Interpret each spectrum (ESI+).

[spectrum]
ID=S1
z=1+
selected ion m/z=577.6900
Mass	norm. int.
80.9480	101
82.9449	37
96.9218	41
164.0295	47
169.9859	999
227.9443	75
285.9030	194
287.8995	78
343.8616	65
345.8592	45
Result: Reads as inorganic or metal-containing ion. Retention 17 s.

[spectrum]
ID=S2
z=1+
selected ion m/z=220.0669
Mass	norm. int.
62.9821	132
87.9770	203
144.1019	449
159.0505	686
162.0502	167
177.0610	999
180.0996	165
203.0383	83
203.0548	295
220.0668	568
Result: Mass differences fit HNCO to 177.0610. Retention 18 s.

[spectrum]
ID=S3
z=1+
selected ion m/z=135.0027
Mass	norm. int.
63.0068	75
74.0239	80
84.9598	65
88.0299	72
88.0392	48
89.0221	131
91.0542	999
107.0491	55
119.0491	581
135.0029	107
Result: Unknown. Retention 20 s.

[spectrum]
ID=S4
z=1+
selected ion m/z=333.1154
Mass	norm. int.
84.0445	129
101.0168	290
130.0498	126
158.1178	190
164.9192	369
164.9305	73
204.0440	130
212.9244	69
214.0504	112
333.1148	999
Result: Low-mass fragments fit 158.1178 C8H16NO2+, 130.0498 C5H8NO3+, 84.0445 C4H6NO+. Retention 21 s.

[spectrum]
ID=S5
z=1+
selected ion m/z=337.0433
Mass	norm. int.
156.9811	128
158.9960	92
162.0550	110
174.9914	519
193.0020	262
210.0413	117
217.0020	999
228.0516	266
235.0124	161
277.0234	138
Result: Mass differences fit C2H4O2 to 277.0234, C6H10O5 to 174.9914, C6H12O6 to 156.9811. Retention 23 s.

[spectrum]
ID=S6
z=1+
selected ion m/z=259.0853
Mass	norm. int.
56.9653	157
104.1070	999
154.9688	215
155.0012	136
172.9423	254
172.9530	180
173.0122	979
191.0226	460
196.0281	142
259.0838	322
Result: Mass differences fit C5H8 to 191.0226. Low-mass fragments fit 104.1070 C5H14NO+. Retention 28 s.

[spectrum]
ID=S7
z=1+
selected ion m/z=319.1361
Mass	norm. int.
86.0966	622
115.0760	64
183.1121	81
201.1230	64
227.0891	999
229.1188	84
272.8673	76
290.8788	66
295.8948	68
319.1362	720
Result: Low-mass fragments fit 115.0760 C6H11O2+, 86.0966 C5H12N+. Retention 36 s.

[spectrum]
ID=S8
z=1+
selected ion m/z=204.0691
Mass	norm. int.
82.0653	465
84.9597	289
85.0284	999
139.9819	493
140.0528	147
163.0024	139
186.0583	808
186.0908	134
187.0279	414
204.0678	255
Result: Mass differences fit H2O to 186.0583, CH2O2 + H2O to 140.0528. Low-mass fragments fit 85.0284 C4H5O2+, 82.0653 C5H8N+. Retention 43 s.

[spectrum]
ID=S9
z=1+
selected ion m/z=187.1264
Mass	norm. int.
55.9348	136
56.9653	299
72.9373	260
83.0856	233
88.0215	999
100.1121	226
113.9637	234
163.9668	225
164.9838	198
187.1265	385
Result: Ion formula probably C9H19N2S+. The call may need more than this one scan. Retention 45 s.

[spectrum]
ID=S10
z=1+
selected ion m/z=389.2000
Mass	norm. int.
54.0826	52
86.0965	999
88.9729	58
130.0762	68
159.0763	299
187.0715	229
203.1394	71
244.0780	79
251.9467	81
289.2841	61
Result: Ranked ion formulas (unconfirmed): C14H30N4NaO7+ (score 0.09, explains 67%). Low-mass fragments fit 159.0763 C6H11N2O3+, 86.0965 C5H12N+. Retention 48 s.

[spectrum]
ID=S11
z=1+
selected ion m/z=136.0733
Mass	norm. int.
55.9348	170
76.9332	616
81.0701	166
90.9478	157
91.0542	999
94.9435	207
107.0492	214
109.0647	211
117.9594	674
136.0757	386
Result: The ion is C8H10NO+. Retention 59 s.

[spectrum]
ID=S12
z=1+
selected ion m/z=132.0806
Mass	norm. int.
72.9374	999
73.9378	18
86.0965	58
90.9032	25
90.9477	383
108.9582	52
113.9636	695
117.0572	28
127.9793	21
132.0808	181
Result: Ion formula probably C9H10N+. Some main peaks are unassigned, so the spectrum may be mixed. Retention 59 s.

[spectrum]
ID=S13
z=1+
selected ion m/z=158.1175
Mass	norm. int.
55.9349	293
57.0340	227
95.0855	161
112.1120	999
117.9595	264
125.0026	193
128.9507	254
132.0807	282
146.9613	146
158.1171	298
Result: Likely formula C8H15NO2 ([M+H]+, ion C8H16NO2+). Retention 62 s.

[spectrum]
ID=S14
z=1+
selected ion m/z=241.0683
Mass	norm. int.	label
57.9087	48
72.0666	54
77.0209	57
106.9755	60
158.1525	59
159.0651	403	C7H11O4+ (C2H3NaO2 lost)
181.0471	999	C7H10NaO4+ (C2H4O2 lost)
241.0678	861	C9H14NaO6+ (precursor)
Result: [M+Na]+ of C9H14O6; best candidate, uncertain: triacetin, CC(=O)OCC(COC(C)=O)OC(C)=O. Retention 66 s.
Structure candidates for C9H14O6 [M+Na]+, most likely first: triacetin, CC(=O)OCC(COC(C)=O)OC(C)=O, p=62%; dimethyl 3-acetyloxypentanedioate, COC(=O)CC(CC(=O)OC)OC(C)=O, p=4%; none of these, p=34%

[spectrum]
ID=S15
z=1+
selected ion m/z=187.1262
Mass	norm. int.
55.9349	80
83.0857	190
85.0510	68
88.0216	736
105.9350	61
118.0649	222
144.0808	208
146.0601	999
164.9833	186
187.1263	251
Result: Ion formula probably C9H19N2S+. The call may need more than this one scan. Some main peaks are unassigned, so the spectrum may be mixed. Retention 83 s.

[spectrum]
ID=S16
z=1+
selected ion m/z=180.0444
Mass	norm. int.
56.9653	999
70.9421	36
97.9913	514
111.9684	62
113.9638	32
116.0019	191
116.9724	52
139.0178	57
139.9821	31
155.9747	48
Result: Likely calcium adduct ion: CaC6H10N3O+. Retention 129 s.

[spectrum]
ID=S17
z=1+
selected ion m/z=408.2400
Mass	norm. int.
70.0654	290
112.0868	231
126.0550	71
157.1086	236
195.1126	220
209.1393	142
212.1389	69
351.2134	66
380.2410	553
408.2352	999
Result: Low-mass fragments fit 157.1086 C6H13N4O+, 126.0550 C6H8NO2+, 112.0868 C5H10N3+, 70.0654 C4H8N+. Retention 130 s.

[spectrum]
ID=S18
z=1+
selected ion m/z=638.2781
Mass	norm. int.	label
70.0654	999	C4H8N+
127.0866	101	C6H11N2O+
155.0815	340	C7H11N2O2+
166.0866	74	C9H12NO2+
212.1047	66
214.1205	65
224.1037	142	C10H14N3O3+
242.1135	81	C10H16N3O4+
350.1468	103	C15H20N5O5+
494.2211	85	C17H32N7O10+
Result: Likely formula C27H39N7O11 ([M+H]+, ion C27H40N7O11+). Retention 136 s.

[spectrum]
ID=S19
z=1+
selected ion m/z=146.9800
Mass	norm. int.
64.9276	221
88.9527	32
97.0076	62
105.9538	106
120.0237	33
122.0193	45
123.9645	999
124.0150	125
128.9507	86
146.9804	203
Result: Reads as inorganic or metal-containing ion. This scan alone may not settle the call. Retention 139 s.

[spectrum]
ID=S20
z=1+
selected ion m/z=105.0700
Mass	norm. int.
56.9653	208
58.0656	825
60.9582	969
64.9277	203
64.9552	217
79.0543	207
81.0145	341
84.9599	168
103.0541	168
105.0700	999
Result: Ion formula probably C8H9+. Possibly formed in the source. Some main peaks are unassigned, so the spectrum may be mixed. Retention 144 s.

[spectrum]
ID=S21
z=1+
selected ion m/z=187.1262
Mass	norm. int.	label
67.0544	52	C5H7+
83.0857	381	C6H11+
86.9556	64
88.0216	999	C3H6NS+ (C6H13N lost)
125.0965	50
128.9507	53
146.0600	101
164.9834	178
181.9505	51
187.1260	380	C9H19N2S+ (precursor)
Result: [M+H]+ of C9H18N2S; best candidate, uncertain: 3-cyclohexyl-1,1-dimethylthiourea, CN(C)C(=S)NC1CCCCC1. Retention 153 s.
Structure candidates for C9H18N2S [M+H]+, most likely first: 3-cyclohexyl-1,1-dimethylthiourea, CN(C)C(=S)NC1CCCCC1, p=51%; none of these, p=49%

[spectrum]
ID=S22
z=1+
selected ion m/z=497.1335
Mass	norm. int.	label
76.0218	999	C2H6NS+
130.0498	898	C5H8NO3+
142.0319	82	C6H8NOS+
148.0394	497	C8H6NO2+
172.0601	471	C7H10NO4+
179.0483	305
189.0322	419
229.0639	215
247.0751	468
275.0697	942
Result: Likely formula C20H24N4O9S ([M+H]+, ion C20H25N4O9S+). Retention 159 s.

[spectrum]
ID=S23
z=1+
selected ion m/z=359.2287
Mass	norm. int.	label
86.0965	717	C5H12N+
132.1018	61	C6H14NO2+
138.0914	40
141.1022	122	C7H13N2O+
155.1178	195	C8H15N2O+
166.0872	41	C9H12NO2+
183.1126	261	C9H15N2O2+
200.1394	999	C9H18N3O2+
228.1345	201	C10H18N3O3+
290.8760	48
Result: [M+H]+ of C16H30N4O5; a weak lead is Asn-Leu-Ile, CCC(C)C(NC(=O)C(CC(C)C)NC(=O)C(N)CC(N)=O)C(=O)O or something close to it. Class: Polypeptides. Retention 165 s.

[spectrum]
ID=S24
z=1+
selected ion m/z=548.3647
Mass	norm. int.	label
72.0811	386	C4H10N+
74.0606	69	C3H8NO+
86.0964	115	C5H12N+
87.0439	117	C4H7O2+
89.0598	999	C4H9O2+
103.0392	80	C4H7O3+
118.0858	254	C5H12NO2+
120.0808	91	C8H10N+
133.0863	566	C6H13O3+
177.1122	108	C8H17O4+
Result: Ion formula probably C24H54NO12+. Retention 173 s.

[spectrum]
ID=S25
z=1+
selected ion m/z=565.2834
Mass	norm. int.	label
73.0651	19
87.0442	117	C4H7O2+
89.0598	999	C4H9O2+
90.0630	65
130.0863	31
131.0704	27
133.0860	519	C6H13O3+
134.0893	49
177.1122	105	C8H17O4+
565.2828	20	C24H46NaO13+ (precursor)
Result: Likely formula C24H46O13 ([M+Na]+, ion C24H46NaO13+). This ion alone may not settle the call. Retention 176 s.

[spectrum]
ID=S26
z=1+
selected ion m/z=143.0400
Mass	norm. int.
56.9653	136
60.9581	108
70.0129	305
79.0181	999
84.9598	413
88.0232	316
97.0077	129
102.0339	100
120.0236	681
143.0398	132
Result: Unassigned. Retention 182 s.

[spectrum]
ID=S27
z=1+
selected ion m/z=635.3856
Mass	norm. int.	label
87.0439	199	C4H7O2+
89.0598	999	C4H9O2+ (piece *CCOCCO)
103.0389	66	C4H7O3+
133.0863	511	C6H13O3+ (piece *CCOCCOCCO)
134.0208	55
177.1118	75	C8H17O4+ (piece *CCOCCOCCOCCO)
220.9094	52
241.7873	42
348.7612	50
391.2496	53
Result: Likely HO-PEG14-OH, OCCOCCOCCOCCOCCOCCOCCOCCOCCOCCOCCOCCOCCOCCO (C28H58O15, [M+H]+). Retention 188 s.
Structure candidates for C28H58O15 [M+H]+, most likely first: HO-PEG14-OH, OCCOCCOCCOCCOCCOCCOCCOCCOCCOCCOCCOCCOCCOCCO, p=81%; none of these, p=19%

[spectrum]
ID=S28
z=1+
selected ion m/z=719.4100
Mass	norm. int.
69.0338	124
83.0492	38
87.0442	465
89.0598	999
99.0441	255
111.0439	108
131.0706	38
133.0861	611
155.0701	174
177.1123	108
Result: Ranked ion formulas (unconfirmed): C38H59N2O11+ (score 0.10, explains 92%). Low-mass fragments fit 155.0701 C8H11O3+, 133.0861 C6H13O3+, 111.0439 C6H7O2+, 99.0441 C5H7O2+, 89.0598 C4H9O2+, 87.0442 C4H7O2+, 69.0338 C4H5O+. Retention 190 s.

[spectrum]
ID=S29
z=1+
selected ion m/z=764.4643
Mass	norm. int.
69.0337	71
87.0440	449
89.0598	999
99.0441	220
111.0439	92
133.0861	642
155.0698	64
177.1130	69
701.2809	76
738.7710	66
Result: Low-mass fragments fit 133.0861 C6H13O3+, 111.0439 C6H7O2+, 99.0441 C5H7O2+, 89.0598 C4H9O2+, 87.0440 C4H7O2+, 69.0337 C4H5O+. Retention 190 s.

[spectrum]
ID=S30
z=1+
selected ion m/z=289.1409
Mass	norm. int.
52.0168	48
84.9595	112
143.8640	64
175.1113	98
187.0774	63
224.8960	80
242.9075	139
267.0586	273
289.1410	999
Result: Ion formula probably C15H22NaO4+. This ion alone may not settle the call. Retention 245 s.

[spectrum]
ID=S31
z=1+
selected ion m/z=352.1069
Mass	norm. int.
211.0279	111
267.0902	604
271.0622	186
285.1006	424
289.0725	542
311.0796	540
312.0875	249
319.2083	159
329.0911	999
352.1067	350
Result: Reads as metal adduct ion. Retention 248 s.

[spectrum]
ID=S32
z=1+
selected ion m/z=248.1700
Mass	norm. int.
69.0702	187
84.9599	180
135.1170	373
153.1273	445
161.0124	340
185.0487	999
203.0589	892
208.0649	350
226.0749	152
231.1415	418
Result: Low-mass fragments fit 69.0702 C5H9+. Retention 248 s.

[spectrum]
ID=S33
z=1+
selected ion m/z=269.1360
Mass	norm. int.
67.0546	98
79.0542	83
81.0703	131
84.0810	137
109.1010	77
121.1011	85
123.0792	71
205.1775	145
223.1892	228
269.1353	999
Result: Mass differences fit C6H10O4 to 123.0792. Low-mass fragments fit 109.1010 C8H13+, 84.0810 C5H10N+, 81.0703 C6H9+, 79.0542 C6H7+, 67.0546 C5H7+. Retention 249 s.

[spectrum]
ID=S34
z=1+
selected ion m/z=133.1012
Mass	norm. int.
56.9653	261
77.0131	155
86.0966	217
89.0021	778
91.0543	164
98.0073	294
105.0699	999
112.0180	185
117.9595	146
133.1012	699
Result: Mass differences fit C2H4 to 105.0699, C3H6 to 91.0543. Low-mass fragments fit 105.0699 C8H9+, 91.0543 C7H7+. Retention 253 s.

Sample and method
Organism: Mus musculus
Acquired on: Q Exactive
Preparation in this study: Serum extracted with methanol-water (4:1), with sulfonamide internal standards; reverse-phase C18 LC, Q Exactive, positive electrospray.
Health: healthy
Extract: methanol-water (4:1)
Method: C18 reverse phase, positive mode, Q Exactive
Strain: C57BL/6N
Treatment: control (no sleep deprivation)
Material: serum
Study: ONR Primary - plasma
